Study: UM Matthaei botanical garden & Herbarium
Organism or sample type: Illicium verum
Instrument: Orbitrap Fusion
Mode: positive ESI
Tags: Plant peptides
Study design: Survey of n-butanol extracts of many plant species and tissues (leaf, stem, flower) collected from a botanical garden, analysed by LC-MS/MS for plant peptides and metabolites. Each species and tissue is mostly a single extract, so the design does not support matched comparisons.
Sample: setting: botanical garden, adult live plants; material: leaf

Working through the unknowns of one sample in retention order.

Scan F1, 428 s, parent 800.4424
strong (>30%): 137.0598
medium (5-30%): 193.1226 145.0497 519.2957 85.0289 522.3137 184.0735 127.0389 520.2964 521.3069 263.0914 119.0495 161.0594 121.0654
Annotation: Fragments with one fitting formula: 121.0654 C8H9O+, 85.0289 C4H5O2+. No confident formula. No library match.

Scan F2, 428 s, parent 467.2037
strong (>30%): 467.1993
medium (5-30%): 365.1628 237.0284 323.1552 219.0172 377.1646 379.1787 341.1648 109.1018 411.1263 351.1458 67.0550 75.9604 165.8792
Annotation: Fragments with one fitting formula: 109.1018 C8H13+, 67.0550 C5H7+. No confident formula. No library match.

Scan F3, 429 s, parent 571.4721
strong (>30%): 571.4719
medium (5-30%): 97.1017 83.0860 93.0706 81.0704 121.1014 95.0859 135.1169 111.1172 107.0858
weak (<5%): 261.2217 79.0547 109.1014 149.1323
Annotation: Best ion formula, uncertain: C37H63O4+.
Assigned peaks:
- 79.0547 C6H7+
- 81.0704 C6H9+
- 83.0860 C6H11+
- 93.0706 C7H9+
- 95.0859 C7H11+
- 97.1017 C7H13+
- 107.0858 C8H11+
- 109.1014 C8H13+
- 111.1172 C8H15+
- 121.1014 C9H13+
- 135.1169 C10H15+
- 149.1323 C11H17+
- 261.2217 C18H29O+
- 571.4719 precursor

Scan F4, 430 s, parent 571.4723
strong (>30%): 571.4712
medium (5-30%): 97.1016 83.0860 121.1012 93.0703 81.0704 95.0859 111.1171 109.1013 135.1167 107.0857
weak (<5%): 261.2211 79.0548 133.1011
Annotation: Best ion formula, uncertain: C37H63O4+.
Assigned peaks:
- 79.0548 C6H7+
- 81.0704 C6H9+
- 83.0860 C6H11+
- 93.0703 C7H9+
- 95.0859 C7H11+
- 97.1016 C7H13+
- 107.0857 C8H11+
- 109.1013 C8H13+
- 111.1171 C8H15+
- 121.1012 C9H13+
- 133.1011 C10H13+
- 135.1167 C10H15+
- 261.2211 C18H29O+
- 571.4712 precursor

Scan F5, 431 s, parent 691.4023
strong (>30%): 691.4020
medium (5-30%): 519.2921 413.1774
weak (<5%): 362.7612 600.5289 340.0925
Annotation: Best ion formula, uncertain: C36H60NaO11+. This scan alone may not settle the call.
Assigned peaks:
- 413.1774 C18H30NaO9+
- 519.2921 C27H44NaO8+
- 691.4020 precursor

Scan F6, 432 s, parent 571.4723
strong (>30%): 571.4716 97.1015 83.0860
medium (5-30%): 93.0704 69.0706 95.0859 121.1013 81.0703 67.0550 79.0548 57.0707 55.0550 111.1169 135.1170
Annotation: Best ion formula, uncertain: C37H63O4+.
Assigned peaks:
- 55.0550 C4H7+
- 57.0707 C4H9+
- 67.0550 C5H7+
- 69.0706 C5H9+
- 79.0548 C6H7+
- 81.0703 C6H9+
- 83.0860 C6H11+
- 93.0704 C7H9+
- 95.0859 C7H11+
- 97.1015 C7H13+
- 111.1169 C8H15+
- 121.1013 C9H13+
- 135.1170 C10H15+
- 571.4716 precursor

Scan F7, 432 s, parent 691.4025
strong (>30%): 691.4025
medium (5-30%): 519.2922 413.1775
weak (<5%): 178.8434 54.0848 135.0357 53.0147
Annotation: Best ion formula, uncertain: C36H60NaO11+. This scan alone may not settle the call.
Assigned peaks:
- 413.1775 C18H30NaO9+
- 519.2922 C27H44NaO8+
- 691.4025 precursor

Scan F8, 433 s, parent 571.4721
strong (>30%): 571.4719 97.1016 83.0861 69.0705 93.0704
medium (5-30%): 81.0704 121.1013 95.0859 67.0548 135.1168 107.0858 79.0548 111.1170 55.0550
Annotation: Best ion formula, uncertain: C37H63O4+.
Assigned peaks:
- 55.0550 C4H7+
- 67.0548 C5H7+
- 69.0705 C5H9+
- 79.0548 C6H7+
- 81.0704 C6H9+
- 83.0861 C6H11+
- 93.0704 C7H9+
- 95.0859 C7H11+
- 97.1016 C7H13+
- 107.0858 C8H11+
- 111.1170 C8H15+
- 121.1013 C9H13+
- 135.1168 C10H15+
- 571.4719 precursor

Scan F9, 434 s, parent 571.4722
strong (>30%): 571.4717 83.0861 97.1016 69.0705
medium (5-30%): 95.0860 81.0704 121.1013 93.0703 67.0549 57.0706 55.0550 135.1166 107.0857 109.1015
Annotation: Best ion formula, uncertain: C37H63O4+.
Assigned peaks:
- 55.0550 C4H7+
- 57.0706 C4H9+
- 67.0549 C5H7+
- 69.0705 C5H9+
- 81.0704 C6H9+
- 83.0861 C6H11+
- 93.0703 C7H9+
- 95.0860 C7H11+
- 97.1016 C7H13+
- 107.0857 C8H11+
- 109.1015 C8H13+
- 121.1013 C9H13+
- 135.1166 C10H15+
- 571.4717 precursor

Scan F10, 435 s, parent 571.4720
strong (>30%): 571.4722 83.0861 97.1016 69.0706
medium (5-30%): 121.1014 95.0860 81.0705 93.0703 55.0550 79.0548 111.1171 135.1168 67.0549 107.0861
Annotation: Best ion formula, uncertain: C37H63O4+.
Assigned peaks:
- 55.0550 C4H7+
- 67.0549 C5H7+
- 69.0706 C5H9+
- 79.0548 C6H7+
- 81.0705 C6H9+
- 83.0861 C6H11+
- 93.0703 C7H9+
- 95.0860 C7H11+
- 97.1016 C7H13+
- 107.0861 C8H11+
- 111.1171 C8H15+
- 121.1014 C9H13+
- 135.1168 C10H15+
- 571.4722 precursor

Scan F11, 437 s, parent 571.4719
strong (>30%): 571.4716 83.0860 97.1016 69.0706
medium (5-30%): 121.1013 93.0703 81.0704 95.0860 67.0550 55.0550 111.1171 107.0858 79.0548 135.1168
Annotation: Best ion formula, uncertain: C37H63O4+.
Assigned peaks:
- 55.0550 C4H7+
- 67.0550 C5H7+
- 69.0706 C5H9+
- 79.0548 C6H7+
- 81.0704 C6H9+
- 83.0860 C6H11+
- 93.0703 C7H9+
- 95.0860 C7H11+
- 97.1016 C7H13+
- 107.0858 C8H11+
- 111.1171 C8H15+
- 121.1013 C9H13+
- 135.1168 C10H15+
- 571.4716 precursor

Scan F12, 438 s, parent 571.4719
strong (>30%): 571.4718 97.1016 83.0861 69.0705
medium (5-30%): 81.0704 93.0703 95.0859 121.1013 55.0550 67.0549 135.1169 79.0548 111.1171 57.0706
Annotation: Best ion formula, uncertain: C37H63O4+.
Assigned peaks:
- 55.0550 C4H7+
- 57.0706 C4H9+
- 67.0549 C5H7+
- 69.0705 C5H9+
- 79.0548 C6H7+
- 81.0704 C6H9+
- 83.0861 C6H11+
- 93.0703 C7H9+
- 95.0859 C7H11+
- 97.1016 C7H13+
- 111.1171 C8H15+
- 121.1013 C9H13+
- 135.1169 C10H15+
- 571.4718 precursor

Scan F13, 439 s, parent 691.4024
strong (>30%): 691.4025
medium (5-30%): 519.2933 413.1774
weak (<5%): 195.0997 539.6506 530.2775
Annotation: Best ion formula, uncertain: C36H60NaO11+.
Assigned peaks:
- 195.0997 C9H16NaO3+
- 413.1774 C18H30NaO9+
- 691.4025 precursor

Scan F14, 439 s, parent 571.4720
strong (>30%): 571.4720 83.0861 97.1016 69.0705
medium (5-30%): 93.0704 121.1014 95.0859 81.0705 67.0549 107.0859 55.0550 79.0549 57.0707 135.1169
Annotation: Best ion formula, uncertain: C37H63O4+.
Assigned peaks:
- 55.0550 C4H7+
- 57.0707 C4H9+
- 67.0549 C5H7+
- 69.0705 C5H9+
- 79.0549 C6H7+
- 81.0705 C6H9+
- 83.0861 C6H11+
- 93.0704 C7H9+
- 95.0859 C7H11+
- 97.1016 C7H13+
- 107.0859 C8H11+
- 121.1014 C9H13+
- 135.1169 C10H15+
- 571.4720 precursor

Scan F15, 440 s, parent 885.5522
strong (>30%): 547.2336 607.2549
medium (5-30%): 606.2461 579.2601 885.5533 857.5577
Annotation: [M+H]+ of C55H72N4O6; a weak lead is Pheophytin-b, C=Cc1c(C)c2cc3nc(c4c5[nH]c(cc6nc(cc1[nH]2)C(C=O)=C6CC)c(C)c5C(=O)C4C(=O)OC)C(CCC(=O)OCC=C(C)CCCC(C)CCCC(C)CCCC(C)C)C3C or something close to it.
Candidates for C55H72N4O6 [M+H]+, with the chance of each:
- Pheophytin-b, C=Cc1c(C)c2cc3nc(c4c5[nH]c(cc6nc(cc1[nH]2)C(C=O)=C6CC)c(C)c5C(=O)C4C(=O)OC)C(CCC(=O)OCC=C(C)CCCC(C)CCCC(C)CCCC(C)C)C3C: 0.67
- not listed: 0.33
Assigned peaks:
- 547.2336 C33H31N4O4+
- 579.2601 C34H35N4O5+
- 606.2461 C35H34N4O6+•
- 607.2549 C35H35N4O6+
- 857.5577 C54H73N4O5+
- 885.5533 precursor
